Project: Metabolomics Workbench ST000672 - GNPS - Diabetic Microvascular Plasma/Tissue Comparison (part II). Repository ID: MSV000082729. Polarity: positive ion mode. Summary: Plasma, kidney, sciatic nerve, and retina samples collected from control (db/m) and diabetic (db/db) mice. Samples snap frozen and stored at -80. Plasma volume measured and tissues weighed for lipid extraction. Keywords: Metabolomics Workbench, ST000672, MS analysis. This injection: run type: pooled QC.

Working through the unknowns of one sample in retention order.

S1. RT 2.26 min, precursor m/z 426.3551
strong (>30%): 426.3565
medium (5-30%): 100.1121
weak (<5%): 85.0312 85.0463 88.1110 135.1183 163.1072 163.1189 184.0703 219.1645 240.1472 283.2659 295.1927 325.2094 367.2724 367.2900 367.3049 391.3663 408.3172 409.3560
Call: Low-mass fragments fit 163.1072 C6H15N2O3+, 100.1121 C6H14N+.

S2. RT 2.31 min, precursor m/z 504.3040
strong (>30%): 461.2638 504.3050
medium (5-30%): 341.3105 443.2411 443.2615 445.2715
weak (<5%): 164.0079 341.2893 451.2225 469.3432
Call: Probably LPE 18:0, C23H48NO7P, as [M+Na]+. This scan alone may not settle the call.
Peak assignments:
164.0079 C2H8NNaO4P+
461.2638 C21H43NaO7P+ (loss of C2H5N)
504.3050 C23H48NNaO7P+ (precursor)

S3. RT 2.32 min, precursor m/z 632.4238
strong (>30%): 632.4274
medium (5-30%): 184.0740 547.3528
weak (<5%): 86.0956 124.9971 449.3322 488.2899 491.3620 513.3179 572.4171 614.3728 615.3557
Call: Tentative composition C33H63NO8P+.
Peak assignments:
86.0956 C5H12N+
184.0740 C5H15NO4P+
488.2899 C25H45O7P+•
547.3528 C32H52O5P+ (loss of CH11NO3)
632.4274 C33H63NO8P+ (precursor)

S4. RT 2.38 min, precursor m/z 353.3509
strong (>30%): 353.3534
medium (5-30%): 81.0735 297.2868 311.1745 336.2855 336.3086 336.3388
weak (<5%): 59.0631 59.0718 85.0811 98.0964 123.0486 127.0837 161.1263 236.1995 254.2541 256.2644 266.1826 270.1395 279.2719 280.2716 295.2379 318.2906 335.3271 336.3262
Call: Precursor loses NH3 to 336.3262. Low-mass fragments fit 98.0964 C6H12N+.

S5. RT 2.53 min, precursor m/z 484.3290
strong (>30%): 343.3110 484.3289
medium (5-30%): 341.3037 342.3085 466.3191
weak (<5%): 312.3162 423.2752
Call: Precursor loses H2O to 466.3191, C2H8NO4P to 343.3110.

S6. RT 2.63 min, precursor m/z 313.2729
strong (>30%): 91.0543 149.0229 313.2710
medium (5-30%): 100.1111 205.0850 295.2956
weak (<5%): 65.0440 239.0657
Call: Low-mass fragments fit 100.1111 C6H14N+, 91.0543 C7H7+. Often a marker: 91.0543 (benzyl or tropylium); isomers are possible.

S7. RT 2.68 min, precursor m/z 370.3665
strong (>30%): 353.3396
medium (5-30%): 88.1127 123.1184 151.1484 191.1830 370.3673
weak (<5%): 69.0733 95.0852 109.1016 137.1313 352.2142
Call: Precursor loses NH3 to 353.3396. Tentative formulas, best first: C23H48NO2+, score 0.87. If right, neutral C23H47NO2, [M+H]+. Under C23H48NO2+: fragment formulas: 353.3396 C23H45O2+, 151.1484 C11H19+, 109.1016 C8H13+, 95.0852 C7H11+, 88.1127 C5H14N+.

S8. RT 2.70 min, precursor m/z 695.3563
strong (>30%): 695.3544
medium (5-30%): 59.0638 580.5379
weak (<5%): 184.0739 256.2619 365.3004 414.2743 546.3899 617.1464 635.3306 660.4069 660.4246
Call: Tentative composition C35H57N2O8P2+. This ion alone may not settle the call.
